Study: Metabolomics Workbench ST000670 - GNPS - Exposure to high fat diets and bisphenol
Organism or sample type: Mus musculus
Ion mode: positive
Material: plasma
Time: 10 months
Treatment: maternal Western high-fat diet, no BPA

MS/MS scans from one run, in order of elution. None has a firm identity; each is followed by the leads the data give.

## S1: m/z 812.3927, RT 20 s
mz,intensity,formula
155.069,6,C8H11O3+
173.079,7,
217.105,12,
336.052,5,C18H10NO6+
389.178,9,C18H29O9+
433.205,26,C20H33O10+
451.213,3,
561.254,10,C26H41O13+
605.280,9,C28H45O14+
631.243,3,C25H43O18+
631.308,3,C34H47O11+
649.305,19,C30H49O15+
667.310,4,
693.329,3,C32H53O16+
707.075,3,
777.353,29,C36H57O18+ loss of H2O + NH3
795.362,6,C36H59O19+ loss of NH3
812.390,100,precursor
What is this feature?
C36H62NO19+; most likely C36H58O19 as [M+NH4]+. No structure assigned. Confidence 0.89.
Possible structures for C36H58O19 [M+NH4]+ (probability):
22% O=C(O)CCCCC(=O)OCCOCCOC(=O)CCCCC(=O)OCCOCCOC(=O)CCCCC(=O)OCCOCCOC(=O)CCCCC(=O)O (in silico)
78% not listed

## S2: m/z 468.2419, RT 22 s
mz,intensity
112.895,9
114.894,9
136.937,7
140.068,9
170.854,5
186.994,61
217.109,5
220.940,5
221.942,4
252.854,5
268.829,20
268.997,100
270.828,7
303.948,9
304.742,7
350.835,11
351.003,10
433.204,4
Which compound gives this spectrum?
Tentative composition C20H38NO11+. A better scan would help confirm this. Some main peaks are unassigned, so the spectrum may be mixed.

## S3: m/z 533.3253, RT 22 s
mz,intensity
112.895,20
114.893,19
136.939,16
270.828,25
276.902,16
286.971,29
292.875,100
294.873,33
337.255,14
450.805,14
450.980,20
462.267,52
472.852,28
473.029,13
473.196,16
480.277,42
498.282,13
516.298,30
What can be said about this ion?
Composition C26H49N2O7S+; not identified further. A better scan would help confirm this.
